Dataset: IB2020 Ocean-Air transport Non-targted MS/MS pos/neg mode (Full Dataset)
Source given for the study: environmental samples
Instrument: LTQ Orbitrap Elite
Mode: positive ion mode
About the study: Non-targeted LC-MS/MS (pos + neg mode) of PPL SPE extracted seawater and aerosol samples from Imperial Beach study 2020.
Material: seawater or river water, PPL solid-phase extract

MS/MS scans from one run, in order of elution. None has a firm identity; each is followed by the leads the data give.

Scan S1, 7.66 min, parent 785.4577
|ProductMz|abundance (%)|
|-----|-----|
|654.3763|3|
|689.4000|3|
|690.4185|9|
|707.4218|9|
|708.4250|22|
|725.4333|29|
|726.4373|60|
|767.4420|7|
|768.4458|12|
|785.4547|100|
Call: Mass differences fit H2O to 767.4420, C2H4O2 to 725.4333.

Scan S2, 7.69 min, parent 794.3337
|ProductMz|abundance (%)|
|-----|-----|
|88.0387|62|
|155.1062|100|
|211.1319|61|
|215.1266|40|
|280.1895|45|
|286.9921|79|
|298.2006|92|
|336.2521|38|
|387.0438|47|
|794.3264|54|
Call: Low-mass fragments fit 155.1062 C9H15O2+, 88.0387 C3H6NO2+.

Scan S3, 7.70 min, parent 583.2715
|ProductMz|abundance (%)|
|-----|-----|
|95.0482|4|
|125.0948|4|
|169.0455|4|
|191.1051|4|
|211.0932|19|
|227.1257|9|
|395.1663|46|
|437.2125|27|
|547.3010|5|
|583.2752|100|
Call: Mass differences fit C6H10O4 to 437.2125.

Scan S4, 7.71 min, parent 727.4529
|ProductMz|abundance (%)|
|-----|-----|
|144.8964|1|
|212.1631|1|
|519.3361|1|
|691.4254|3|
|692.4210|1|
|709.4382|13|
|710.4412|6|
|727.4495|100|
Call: Ion C41H63N2O9+, likely [M+H]+ of C41H62N2O9; structure open.
Assigned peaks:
- 727.4495: C41H63N2O9+ (precursor)
- 709.4382: C41H61N2O8+ (loss of H2O)
- 212.1631: C12H22NO2+

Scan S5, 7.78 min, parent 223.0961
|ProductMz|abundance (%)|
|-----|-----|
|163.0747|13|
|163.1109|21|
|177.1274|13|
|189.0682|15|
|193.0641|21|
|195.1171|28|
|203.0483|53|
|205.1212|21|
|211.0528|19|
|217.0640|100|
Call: The ion is C12H15O4+. This scan alone may not settle the call.

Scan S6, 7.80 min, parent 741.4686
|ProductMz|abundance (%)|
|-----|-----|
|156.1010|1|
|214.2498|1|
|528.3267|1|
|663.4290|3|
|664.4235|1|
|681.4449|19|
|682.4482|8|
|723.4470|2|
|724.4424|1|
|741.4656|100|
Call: Tentative composition C45H66NaO7+. This scan alone may not settle the call.
Assigned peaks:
- 741.4656: C45H66NaO7+ (precursor)
- 681.4449: C43H62NaO5+ (loss of C2H4O2)

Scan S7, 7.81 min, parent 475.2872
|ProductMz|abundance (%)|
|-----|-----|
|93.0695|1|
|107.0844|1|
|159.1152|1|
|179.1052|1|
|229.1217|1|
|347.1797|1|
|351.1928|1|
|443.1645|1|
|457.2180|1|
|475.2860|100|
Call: Tentative composition C28H43O4S+. Class: Steroids and steroid derivatives.
Assigned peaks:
- 475.2860: C28H43O4S+ (precursor)
- 229.1217: C15H17O2+
- 179.1052: C11H15O2+
- 159.1152: C12H15+
- 107.0844: C8H11+
- 93.0695: C7H9+
Structure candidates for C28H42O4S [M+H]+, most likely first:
- Lunacalcipol, C=C1C(=CC=C2CCCC3(C)C(C(C)CC=CS(=O)(=O)C(C)(C)C)=CCC23)CC(O)CC1O (49%)
- none of these (51%)

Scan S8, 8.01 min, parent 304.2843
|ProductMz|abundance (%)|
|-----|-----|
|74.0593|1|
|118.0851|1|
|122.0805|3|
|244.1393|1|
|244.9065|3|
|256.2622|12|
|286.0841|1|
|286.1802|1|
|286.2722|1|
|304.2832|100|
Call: [M+H]+ of C17H37NO3; a weak lead is N,N-bis(2-hydroxyethyl)tridecan-1-amine oxide, CCCCCCCCCCCCC[N+]([O-])(CCO)CCO or something close to it. Class: Organonitrogen compounds.
Assigned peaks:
- 304.2832: C17H38NO3+ (precursor)
- 286.2722: C17H36NO2+ (loss of H2O)
- 256.2622: C16H34NO+ (loss of CH4O2)
- 122.0805: C4H12NO3+
- 118.0851: C5H12NO2+
- 74.0593: C3H8NO+
Structure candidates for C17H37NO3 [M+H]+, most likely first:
- N,N-bis(2-hydroxyethyl)tridecan-1-amine oxide, CCCCCCCCCCCCC[N+]([O-])(CCO)CCO (65%)
- none of these (35%)

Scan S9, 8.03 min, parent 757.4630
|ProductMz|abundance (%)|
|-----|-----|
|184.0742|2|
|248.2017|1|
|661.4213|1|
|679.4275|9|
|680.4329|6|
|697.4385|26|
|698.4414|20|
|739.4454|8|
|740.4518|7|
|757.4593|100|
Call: Tentative composition C42H65N2O10+. This scan alone may not settle the call.
Assigned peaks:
- 757.4593: C42H65N2O10+ (precursor)
- 697.4385: C40H61N2O8+ (loss of C2H4O2)
- 680.4329: C37H62NO10+ (loss of C5H3N)
- 679.4275: C40H59N2O7+ (loss of C2H6O3)
- 184.0742: C12H10NO+

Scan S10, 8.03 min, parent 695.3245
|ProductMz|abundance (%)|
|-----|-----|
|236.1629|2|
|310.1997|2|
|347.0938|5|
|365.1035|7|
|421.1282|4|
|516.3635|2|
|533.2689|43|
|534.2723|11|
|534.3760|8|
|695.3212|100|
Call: Tentative composition C33H52NaO14+. This scan alone may not settle the call.
Assigned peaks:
- 695.3212: C33H52NaO14+ (precursor)
- 533.2689: C27H42NaO9+
- 421.1282: C15H26NaO12+
- 365.1035: C12H22NaO11+
- 347.0938: C12H20NaO10+

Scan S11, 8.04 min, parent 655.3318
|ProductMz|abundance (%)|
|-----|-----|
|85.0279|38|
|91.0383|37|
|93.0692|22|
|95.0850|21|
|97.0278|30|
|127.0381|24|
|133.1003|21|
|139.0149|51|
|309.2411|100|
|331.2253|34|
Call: Tentative composition C33H51O13+.
Assigned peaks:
- 331.2253: C21H31O3+
- 309.2411: C19H33O3+
- 133.1003: C10H13+
- 127.0381: C6H7O3+
- 97.0278: C5H5O2+
- 95.0850: C7H11+
- 93.0692: C7H9+
- 91.0383: C3H7O3+
- 85.0279: C4H5O2+

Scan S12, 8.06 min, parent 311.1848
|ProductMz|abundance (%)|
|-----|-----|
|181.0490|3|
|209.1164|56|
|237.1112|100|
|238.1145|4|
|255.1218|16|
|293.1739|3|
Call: Ion C17H27O5+, likely [M+H]+ of C17H26O5; structure open.
Assigned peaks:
- 255.1218: C13H19O5+ (loss of C4H8)
- 237.1112: C13H17O4+ (loss of C4H10O)
- 209.1164: C12H17O3+

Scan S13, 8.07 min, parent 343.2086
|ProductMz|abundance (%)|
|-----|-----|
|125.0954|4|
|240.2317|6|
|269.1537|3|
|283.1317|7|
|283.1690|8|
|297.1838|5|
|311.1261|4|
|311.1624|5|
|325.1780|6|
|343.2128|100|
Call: Reads as calcium adduct ion (CaC16H35N2OS+).

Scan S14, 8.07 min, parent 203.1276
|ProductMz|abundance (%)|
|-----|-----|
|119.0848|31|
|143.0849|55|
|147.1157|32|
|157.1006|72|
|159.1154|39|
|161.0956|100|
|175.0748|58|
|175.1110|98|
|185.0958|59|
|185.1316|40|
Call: The ion is C10H19O4+. Possibly formed in the source.

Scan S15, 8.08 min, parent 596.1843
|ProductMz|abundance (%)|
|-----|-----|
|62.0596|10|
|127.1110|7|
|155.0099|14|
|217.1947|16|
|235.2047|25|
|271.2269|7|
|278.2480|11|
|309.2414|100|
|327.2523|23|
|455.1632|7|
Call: Low-mass fragments fit 127.1110 C8H15O+, 62.0596 C2H8NO+.

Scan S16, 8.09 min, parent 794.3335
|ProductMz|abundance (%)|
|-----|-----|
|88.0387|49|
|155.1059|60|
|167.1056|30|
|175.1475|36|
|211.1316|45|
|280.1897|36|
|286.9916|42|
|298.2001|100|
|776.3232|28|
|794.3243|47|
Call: Low-mass fragments fit 155.1059 C9H15O2+, 88.0387 C3H6NO2+.

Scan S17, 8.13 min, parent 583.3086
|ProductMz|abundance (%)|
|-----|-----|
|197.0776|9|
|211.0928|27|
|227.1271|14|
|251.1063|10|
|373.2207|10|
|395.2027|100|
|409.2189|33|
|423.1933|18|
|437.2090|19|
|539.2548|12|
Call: Tentative composition C28H48NaO11+.
Assigned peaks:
- 395.2027: C19H32NaO7+
- 373.2207: C19H33O7+
- 251.1063: C17H15O2+
- 227.1271: C12H19O4+
- 211.0928: C9H16NaO4+
- 197.0776: C8H14NaO4+

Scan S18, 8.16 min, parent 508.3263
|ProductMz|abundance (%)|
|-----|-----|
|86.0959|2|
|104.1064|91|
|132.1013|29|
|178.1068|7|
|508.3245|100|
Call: Likely CCC=CCC=CCC=CCC=CCC=CCC(=O)OCC(O)COC(OCC[N+](C)(C)C)C(=O)[O-] or a close isomer (C28H45NO7, [M+H]+).
Assigned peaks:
- 508.3245: C28H46NO7+ (precursor)
- 178.1068: C7H16NO4+
- 132.1013: C6H14NO2+
- 104.1064: C5H14NO+
Structure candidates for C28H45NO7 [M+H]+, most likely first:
- CCC=CCC=CCC=CCC=CCC=CCC(=O)OCC(O)COC(OCC[N+](C)(C)C)C(=O)[O-] (71%)
- none of these (29%)

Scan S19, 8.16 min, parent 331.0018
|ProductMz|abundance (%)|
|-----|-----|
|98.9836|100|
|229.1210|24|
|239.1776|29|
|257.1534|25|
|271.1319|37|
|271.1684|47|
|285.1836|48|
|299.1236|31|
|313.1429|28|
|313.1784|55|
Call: No confident match or formula.

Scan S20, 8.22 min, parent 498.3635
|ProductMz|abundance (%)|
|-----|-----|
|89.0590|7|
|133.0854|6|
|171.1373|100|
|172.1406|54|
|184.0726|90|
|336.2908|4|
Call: Low-mass fragments fit 171.1373 C10H19O2+, 133.0854 C6H13O3+, 89.0590 C4H9O2+.

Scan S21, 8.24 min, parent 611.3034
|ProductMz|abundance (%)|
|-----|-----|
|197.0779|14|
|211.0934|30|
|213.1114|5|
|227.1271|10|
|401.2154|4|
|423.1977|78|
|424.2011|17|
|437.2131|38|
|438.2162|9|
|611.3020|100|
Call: Tentative composition C29H48NaO12+.
Assigned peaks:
- 611.3020: C29H48NaO12+ (precursor)
- 437.2131: C21H34NaO8+
- 423.1977: C20H32NaO8+
- 401.2154: C20H33O8+
- 227.1271: C12H19O4+
- 213.1114: C11H17O4+
- 211.0934: C9H16NaO4+
- 197.0779: C8H14NaO4+

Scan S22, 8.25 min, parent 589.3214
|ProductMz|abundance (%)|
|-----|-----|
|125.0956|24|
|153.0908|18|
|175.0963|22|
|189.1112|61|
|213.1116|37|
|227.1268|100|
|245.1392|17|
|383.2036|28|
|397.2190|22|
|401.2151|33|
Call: Tentative composition C29H49O12+.
Assigned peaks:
- 401.2151: C20H33O8+
- 397.2190: C21H33O7+
- 383.2036: C20H31O7+
- 227.1268: C12H19O4+
- 213.1116: C11H17O4+
- 189.1112: C9H17O4+
- 175.0963: C8H15O4+
- 153.0908: C9H13O2+
- 125.0956: C8H13O+

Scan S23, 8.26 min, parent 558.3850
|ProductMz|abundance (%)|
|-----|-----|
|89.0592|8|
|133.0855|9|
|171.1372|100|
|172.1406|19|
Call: Likely CCCCCCCC(=O)OCCOCCOCCOCCOCCOCCOCCOCCOCCO (C26H52O11, [M+NH4]+). Class: Fatty Acyls.
Assigned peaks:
- 171.1372: C10H19O2+ (piece *CCOC(=O)CCCCCCC)
- 133.0855: C6H13O3+ (piece *CCOCCOCCO)
- 89.0592: C4H9O2+ (piece *CCOCCO)
Structure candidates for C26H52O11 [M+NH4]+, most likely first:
- CCCCCCCC(=O)OCCOCCOCCOCCOCCOCCOCCOCCOCCO (74%)
- CCCCC(CC)C(=O)OCCOCCOCCOCCOCCOCCOCCOCCOCCO (5%)
- none of these (21%)

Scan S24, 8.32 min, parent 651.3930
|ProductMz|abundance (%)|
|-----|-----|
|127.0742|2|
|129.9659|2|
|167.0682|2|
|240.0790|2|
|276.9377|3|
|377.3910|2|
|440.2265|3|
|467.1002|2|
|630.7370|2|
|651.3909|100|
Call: The ion is C30H60NaO13+. This ion alone may not settle the call.

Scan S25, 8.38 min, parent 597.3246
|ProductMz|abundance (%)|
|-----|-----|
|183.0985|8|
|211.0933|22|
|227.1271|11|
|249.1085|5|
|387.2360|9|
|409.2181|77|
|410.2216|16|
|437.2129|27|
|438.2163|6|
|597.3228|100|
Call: Tentative composition C29H50NaO11+.
Assigned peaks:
- 597.3228: C29H50NaO11+ (precursor)
- 437.2129: C21H34NaO8+
- 409.2181: C20H34NaO7+
- 387.2360: C20H35O7+
- 249.1085: C12H18NaO4+
- 227.1271: C12H19O4+
- 211.0933: C9H16NaO4+
- 183.0985: C8H16NaO3+

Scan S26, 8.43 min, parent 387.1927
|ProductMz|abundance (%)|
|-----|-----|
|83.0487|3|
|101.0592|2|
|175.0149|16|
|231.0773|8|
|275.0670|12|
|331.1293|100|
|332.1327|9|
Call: Tentative composition C21H27N2O5+. This scan alone may not settle the call.

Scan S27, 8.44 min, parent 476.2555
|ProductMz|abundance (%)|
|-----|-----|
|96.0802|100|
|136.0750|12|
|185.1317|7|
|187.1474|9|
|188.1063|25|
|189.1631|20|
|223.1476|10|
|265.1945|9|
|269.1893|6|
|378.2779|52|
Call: Mass differences fit H3PO4 to 378.2779. Low-mass fragments fit 136.0750 C8H10NO+, 96.0802 C6H10N+. Candidate ion formulas, none certain: C26H39NO5P+ (score 0.28, explains 100%).

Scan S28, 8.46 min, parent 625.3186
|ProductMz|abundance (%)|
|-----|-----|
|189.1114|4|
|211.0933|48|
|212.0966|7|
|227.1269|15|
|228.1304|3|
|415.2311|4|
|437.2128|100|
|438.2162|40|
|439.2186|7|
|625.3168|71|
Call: Tentative composition C30H50NaO12+.
Assigned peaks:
- 625.3168: C30H50NaO12+ (precursor)
- 437.2128: C21H34NaO8+
- 415.2311: C21H35O8+
- 227.1269: C12H19O4+
- 211.0933: C9H16NaO4+
- 189.1114: C9H17O4+

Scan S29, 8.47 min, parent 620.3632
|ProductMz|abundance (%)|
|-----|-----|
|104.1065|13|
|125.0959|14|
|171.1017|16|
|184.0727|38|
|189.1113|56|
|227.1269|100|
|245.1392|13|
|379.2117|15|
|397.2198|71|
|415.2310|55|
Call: Low-mass fragments fit 125.0959 C8H13O+, 104.1065 C5H14NO+.

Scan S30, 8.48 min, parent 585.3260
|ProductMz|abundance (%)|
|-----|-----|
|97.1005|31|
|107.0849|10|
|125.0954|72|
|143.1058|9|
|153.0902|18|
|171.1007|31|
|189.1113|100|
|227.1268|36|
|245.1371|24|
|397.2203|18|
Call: Tentative composition C30H49O11+.
Assigned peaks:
- 397.2203: C21H33O7+
- 245.1371: C12H21O5+
- 227.1268: C12H19O4+
- 189.1113: C9H17O4+
- 171.1007: C9H15O3+
- 153.0902: C9H13O2+
- 143.1058: C8H15O2+
- 125.0954: C8H13O+
- 107.0849: C8H11+
- 97.1005: C7H13+
